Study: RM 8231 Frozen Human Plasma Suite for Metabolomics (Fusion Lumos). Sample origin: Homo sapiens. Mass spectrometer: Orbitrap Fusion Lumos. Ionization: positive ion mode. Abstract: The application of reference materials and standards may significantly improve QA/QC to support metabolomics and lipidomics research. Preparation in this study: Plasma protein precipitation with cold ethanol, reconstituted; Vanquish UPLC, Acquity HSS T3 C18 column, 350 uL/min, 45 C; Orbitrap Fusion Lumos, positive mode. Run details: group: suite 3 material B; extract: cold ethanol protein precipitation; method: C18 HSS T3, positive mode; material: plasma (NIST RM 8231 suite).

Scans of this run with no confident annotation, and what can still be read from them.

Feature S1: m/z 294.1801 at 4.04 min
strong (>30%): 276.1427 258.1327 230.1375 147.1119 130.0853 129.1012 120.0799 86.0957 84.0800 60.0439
Best ion formula, uncertain: C15H24N3O3+. Estimated probability 0.69.
Structure candidates for C15H23N3O3 [M+H]+, most likely first: phenylalanyllysine, NCCCCC(NC(=O)C(N)Cc1ccccc1)C(=O)O 0.21; Lysylphenylalanine, NCCCCC(N)C(=O)NC(Cc1ccccc1)C(=O)O 0.18; none of these 0.61
Peaks: 60.0439: C2H6NO+; 84.0800: C5H10N+; 86.0957: C5H12N+; 120.0799: C8H10N+; 129.1012: C6H13N2O+; 130.0853: C6H12NO2+; 147.1119: C6H15N2O2+

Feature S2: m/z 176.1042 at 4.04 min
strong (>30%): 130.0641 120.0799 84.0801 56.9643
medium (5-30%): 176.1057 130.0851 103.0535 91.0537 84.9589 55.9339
C11H14NO+; most likely C11H13NO as [M+H]+. No structure assigned. Estimated probability 0.87.
Peaks: 84.0801: C5H10N+ (loss of C6H4O); 91.0537: C7H7+ (loss of C4H7NO); 103.0535: C8H7+ (loss of C3H7NO); 120.0799: C8H10N+ (loss of C3H4O); 130.0641: C9H8N+ (loss of C2H6O); 176.1057: precursor

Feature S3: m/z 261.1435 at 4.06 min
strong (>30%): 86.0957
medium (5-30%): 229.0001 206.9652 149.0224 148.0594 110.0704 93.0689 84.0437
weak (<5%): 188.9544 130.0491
Likely Leu-Glu, CC(C)CC(N)C(=O)NC(CCC(=O)O)C(=O)O or a close isomer (C11H20N2O5, [M+H]+). Estimated probability 0.83.
Structure candidates for C11H20N2O5 [M+H]+, most likely first: Leu-Glu, CC(C)CC(N)C(=O)NC(CCC(=O)O)C(=O)O 0.83; none of these 0.17
Peaks: 84.0437: C4H6NO+; 86.0957: C5H12N+; 93.0689: C7H9+; 130.0491: C5H8NO3+; 148.0594: C5H10NO4+

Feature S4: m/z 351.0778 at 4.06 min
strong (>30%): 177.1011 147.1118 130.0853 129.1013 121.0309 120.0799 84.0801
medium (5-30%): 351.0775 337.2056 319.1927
Tentative formulas, best first: C11H19N4O5S2+, score 0.57; C19H15N2O3S+, score 0.17. Top candidate: [M+H]+ of C11H18N4O5S2. Under C11H19N4O5S2+: fragments: 177.1011 C10H13N2O+, 147.1118 C6H15N2O2+, 130.0853 C6H12NO2+, 129.1013 C6H13N2O+, 121.0309 C4H9O2S+, 120.0799 C8H10N+, 84.0801 C5H10N+.

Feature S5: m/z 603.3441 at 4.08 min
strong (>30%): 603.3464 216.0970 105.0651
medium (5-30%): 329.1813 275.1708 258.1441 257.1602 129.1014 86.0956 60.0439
Low-mass fragments fit 129.1014 C6H13N2O+, 105.0651 C3H9N2O2+, 86.0956 C5H12N+, 60.0439 C2H6NO+.

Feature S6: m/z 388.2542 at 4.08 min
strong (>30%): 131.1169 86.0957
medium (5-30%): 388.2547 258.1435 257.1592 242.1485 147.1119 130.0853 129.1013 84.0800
[M+H]+ of C17H33N5O5; a weak lead is isoleucylglutaminyllysine, CCC(C)C(N)C(=O)NC(CCC(N)=O)C(=O)NC(CCCCN)C(=O)O or something close to it. Estimated probability 0.51.
Peaks: 84.0800: C5H10N+; 86.0957: C5H12N+; 129.1013: C6H13N2O+; 130.0853: C6H12NO2+; 131.1169: C6H15N2O+; 147.1119: C6H15N2O2+; 242.1485: C11H20N3O3+; 257.1592: C11H21N4O3+; 258.1435: C11H20N3O4+; 388.2547: precursor

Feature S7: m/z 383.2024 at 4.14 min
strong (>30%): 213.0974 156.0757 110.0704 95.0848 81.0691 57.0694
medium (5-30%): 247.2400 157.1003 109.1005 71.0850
Tentative formulas, best first: C16H27N6O5+, score 0.24. Low-mass fragments fit 157.1003 C12H13+, 156.0757 C6H10N3O2+, 110.0704 C5H8N3+, 109.1005 C8H13+, 95.0848 C7H11+, 81.0691 C6H9+, 71.0850 C5H11+, 57.0694 C4H9+.

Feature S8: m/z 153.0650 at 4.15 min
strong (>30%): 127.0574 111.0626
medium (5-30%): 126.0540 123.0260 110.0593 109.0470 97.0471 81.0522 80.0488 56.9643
Best ion formula, uncertain: C7H9N2O2+. Much of the strong signal is not assigned to this ion.

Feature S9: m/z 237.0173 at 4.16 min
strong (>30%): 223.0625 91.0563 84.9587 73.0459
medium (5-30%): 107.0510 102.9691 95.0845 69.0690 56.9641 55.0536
Low-mass fragments fit 55.0536 C4H7+.

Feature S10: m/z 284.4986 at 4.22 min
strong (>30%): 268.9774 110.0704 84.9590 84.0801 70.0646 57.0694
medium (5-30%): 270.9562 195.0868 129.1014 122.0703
Low-mass fragments fit 84.0801 C5H10N+, 70.0646 C4H8N+, 57.0694 C4H9+.

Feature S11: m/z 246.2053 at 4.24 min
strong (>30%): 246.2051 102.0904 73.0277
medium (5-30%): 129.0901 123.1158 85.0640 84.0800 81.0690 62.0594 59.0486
[M+H]+ of C13H27NO3, probably CC1(C)CC(OCCO)CC(C)(C)N1CCO. Estimated probability 0.72.
Structure candidates for C13H27NO3 [M+H]+, most likely first: CC1(C)CC(OCCO)CC(C)(C)N1CCO 0.72; 1,3-bis(2-hydroxyethyl)-2,2,6,6-tetramethylpiperidin-4-ol, CC1(C)CC(O)C(CCO)C(C)(C)N1CCO 0.03; none of these 0.25
Peaks: 59.0486: C3H7O+; 62.0594: C2H8NO+; 73.0277: C3H5O2+; 81.0690: C6H9+; 84.0800: C5H10N+ tetrahydropyridinium (piperidine type); 85.0640: C5H9O+; 102.0904: C5H12NO+; 123.1158: C9H15+; 129.0901: C7H13O2+; 246.2051: precursor

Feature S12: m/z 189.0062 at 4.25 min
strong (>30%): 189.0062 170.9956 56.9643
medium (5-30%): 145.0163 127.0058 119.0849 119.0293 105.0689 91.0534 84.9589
Losses from the precursor: H2O to 170.9956, CO2 to 145.0163, C5H8O4 to 56.9643.

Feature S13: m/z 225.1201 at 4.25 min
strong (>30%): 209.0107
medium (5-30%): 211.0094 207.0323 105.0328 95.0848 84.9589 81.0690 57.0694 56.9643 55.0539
Best ion formula, uncertain: C9H18N2NaO3+. This ion alone may not settle the call.

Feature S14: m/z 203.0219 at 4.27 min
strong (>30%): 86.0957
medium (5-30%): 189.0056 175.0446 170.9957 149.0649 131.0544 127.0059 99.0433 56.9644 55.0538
Losses from the precursor: CH4O to 170.9957, C6H10O4 to 56.9644. Low-mass fragments fit 99.0433 C5H7O2+, 55.0538 C4H7+.

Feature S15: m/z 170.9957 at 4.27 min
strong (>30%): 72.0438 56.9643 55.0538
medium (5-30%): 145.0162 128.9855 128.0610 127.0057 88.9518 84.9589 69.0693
Likely calcium adduct ion: CaC5H7O4+. Estimated probability 0.69.

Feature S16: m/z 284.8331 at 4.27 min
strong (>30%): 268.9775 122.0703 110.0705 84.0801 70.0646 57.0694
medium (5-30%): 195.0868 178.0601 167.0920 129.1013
Low-mass fragments fit 84.0801 C5H10N+, 70.0646 C4H8N+, 57.0694 C4H9+.

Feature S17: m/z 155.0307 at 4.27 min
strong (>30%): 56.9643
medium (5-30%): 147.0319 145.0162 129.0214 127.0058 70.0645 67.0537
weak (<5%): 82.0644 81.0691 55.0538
No confident match or formula.

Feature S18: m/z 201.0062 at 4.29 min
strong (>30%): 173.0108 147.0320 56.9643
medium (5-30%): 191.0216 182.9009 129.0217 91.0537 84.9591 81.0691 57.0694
Likely calcium adduct ion: CaC6H9O5+. Estimated probability 0.59.

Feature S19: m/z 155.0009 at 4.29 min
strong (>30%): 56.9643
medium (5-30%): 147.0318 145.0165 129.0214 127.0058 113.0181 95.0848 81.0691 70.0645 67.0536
Not annotated.

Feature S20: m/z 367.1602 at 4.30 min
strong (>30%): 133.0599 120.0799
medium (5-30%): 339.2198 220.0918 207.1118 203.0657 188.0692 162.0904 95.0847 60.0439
[M+H]+ of C16H22N4O6; a weak lead is Phe-Ser-Asn, NC(=O)CC(NC(=O)C(CO)NC(=O)C(N)Cc1ccccc1)C(=O)O or something close to it. Estimated probability 0.63.
Structure candidates for C16H22N4O6 [M+H]+, most likely first: Phe-Ser-Asn, NC(=O)CC(NC(=O)C(CO)NC(=O)C(N)Cc1ccccc1)C(=O)O 0.63; none of these 0.37
Peaks: 60.0439: C2H6NO+; 95.0847: C7H11+; 120.0799: C8H10N+; 133.0599: C4H9N2O3+; 162.0904: C10H12NO+; 188.0692: C11H10NO2+; 203.0657: C7H11N2O5+; 207.1118: C11H15N2O2+; 220.0918: C7H14N3O5+

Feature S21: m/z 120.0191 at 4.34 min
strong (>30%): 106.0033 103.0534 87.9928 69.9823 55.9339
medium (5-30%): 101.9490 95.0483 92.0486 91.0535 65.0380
Losses from the precursor: CH4O to 87.9928. Low-mass fragments fit 65.0380 C5H5+.

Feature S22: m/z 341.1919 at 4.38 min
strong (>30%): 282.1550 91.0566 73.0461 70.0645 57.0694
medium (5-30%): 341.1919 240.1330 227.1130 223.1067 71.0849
Low-mass fragments fit 71.0849 C5H11+, 70.0645 C4H8N+, 57.0694 C4H9+.

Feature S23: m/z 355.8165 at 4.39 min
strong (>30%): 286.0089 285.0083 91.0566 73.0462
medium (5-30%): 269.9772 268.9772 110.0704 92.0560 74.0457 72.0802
Low-mass fragments fit 110.0704 C5H8N3+, 72.0802 C4H10N+.

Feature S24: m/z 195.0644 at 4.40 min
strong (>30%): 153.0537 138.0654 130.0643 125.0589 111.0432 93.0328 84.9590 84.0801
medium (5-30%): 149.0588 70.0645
Losses from the precursor: C2H2O to 153.0537, CH2O2 to 149.0588. Low-mass fragments fit 153.0537 C8H9O3+, 138.0654 C6H8N3O+, 130.0643 C9H8N+, 125.0589 C7H9O2+, 111.0432 C6H7O2+, 93.0328 C6H5O+.

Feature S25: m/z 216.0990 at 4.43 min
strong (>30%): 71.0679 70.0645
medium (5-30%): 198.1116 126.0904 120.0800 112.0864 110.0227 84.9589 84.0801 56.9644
Best ion formula, uncertain: C11H15NNaO2+. This ion alone may not settle the call. Estimated probability 0.55.
Peaks: 70.0645: C4H8N+; 84.0801: C5H10N+; 110.0227: C5H4NO2+; 120.0800: C8H10N+ (loss of C3H5NaO2); 126.0904: C7H12NO+ (loss of C4H3NaO)

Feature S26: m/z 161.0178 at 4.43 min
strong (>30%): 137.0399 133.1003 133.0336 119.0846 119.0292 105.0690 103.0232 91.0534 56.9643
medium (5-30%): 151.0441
Reads as inorganic or metal-containing ion. A better scan would help confirm this. Estimated probability 0.78.

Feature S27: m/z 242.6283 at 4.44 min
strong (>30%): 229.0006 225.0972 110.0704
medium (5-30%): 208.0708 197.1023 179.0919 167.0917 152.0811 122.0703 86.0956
Unknown.

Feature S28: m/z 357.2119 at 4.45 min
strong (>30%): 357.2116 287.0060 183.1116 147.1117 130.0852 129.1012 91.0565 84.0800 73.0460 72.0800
C16H29N4O5+; most likely C16H28N4O5 as [M+H]+. No structure assigned. Estimated probability 0.87.
Structure candidates, most likely first: PyroGlu-Val-Lys, CC(C)C(NC(=O)C1CCC(=O)N1)C(=O)NC(CCCCN)C(=O)O as [M+H]+ 0.47; glutamylvalyllysine, CC(C)C(NC(=O)C(N)CCC(=O)O)C(=O)NC(CCCCN)C(=O)O as [M+H-H2O]+ 0.08; none of these 0.45
Peaks: 72.0800: C4H10N+; 84.0800: C5H10N+; 129.1012: C6H13N2O+; 130.0852: C6H12NO2+; 147.1117: C6H15N2O2+; 183.1116: C9H15N2O2+; 357.2116: precursor

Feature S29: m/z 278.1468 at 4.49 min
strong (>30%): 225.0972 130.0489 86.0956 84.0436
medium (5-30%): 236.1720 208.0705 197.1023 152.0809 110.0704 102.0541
Low-mass fragments fit 152.0809 C7H10N3O+, 130.0489 C5H8NO3+, 110.0704 C5H8N3+, 102.0541 C4H8NO2+, 86.0956 C5H12N+, 84.0436 C4H6NO+.

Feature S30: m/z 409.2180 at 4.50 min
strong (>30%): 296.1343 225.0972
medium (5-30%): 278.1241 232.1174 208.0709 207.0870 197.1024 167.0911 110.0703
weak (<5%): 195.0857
Best ion formula, uncertain: C18H29N6O5+. Estimated probability 0.54.
Peaks: 110.0703: C5H8N3+; 195.0857: C8H11N4O2+; 197.1024: C8H13N4O2+; 207.0870: C9H11N4O2+; 208.0709: C9H10N3O3+; 225.0972: C9H13N4O3+; 232.1174: C11H14N5O+; 278.1241: C14H18N2O4+•; 296.1343: C14H20N2O5+•

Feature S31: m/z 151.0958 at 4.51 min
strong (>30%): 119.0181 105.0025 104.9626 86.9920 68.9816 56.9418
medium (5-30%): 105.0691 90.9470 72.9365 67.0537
C6H15O4+; most likely C6H14O4 as [M+H]+. No structure assigned. Much of the strong signal is not assigned to this ion.

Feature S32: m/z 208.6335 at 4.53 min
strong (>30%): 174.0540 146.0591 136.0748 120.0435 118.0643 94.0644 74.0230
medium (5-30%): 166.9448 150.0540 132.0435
Not annotated.

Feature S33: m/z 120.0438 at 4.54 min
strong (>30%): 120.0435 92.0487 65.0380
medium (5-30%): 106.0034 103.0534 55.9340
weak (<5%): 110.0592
Likely 2-Aminobenzoic acid, Nc1ccccc1C(=O)O or a close isomer (C7H7NO2, [M+H-H2O]+). Estimated probability 0.74.
Structure candidates for C7H7NO2 [M+H-H2O]+, most likely first: 2-Aminobenzoic acid, Nc1ccccc1C(=O)O 0.46; none of these 0.54
Peaks: 65.0380: C5H5+ (loss of C2HNO); 92.0487: C6H6N+ (loss of CO); 120.0435: precursor

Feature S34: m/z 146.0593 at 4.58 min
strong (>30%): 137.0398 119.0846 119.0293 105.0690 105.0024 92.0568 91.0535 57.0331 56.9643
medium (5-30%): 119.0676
Best ion formula, uncertain: C9H8NO+. Possibly formed in the source. Much of the strong signal is not assigned to this ion.
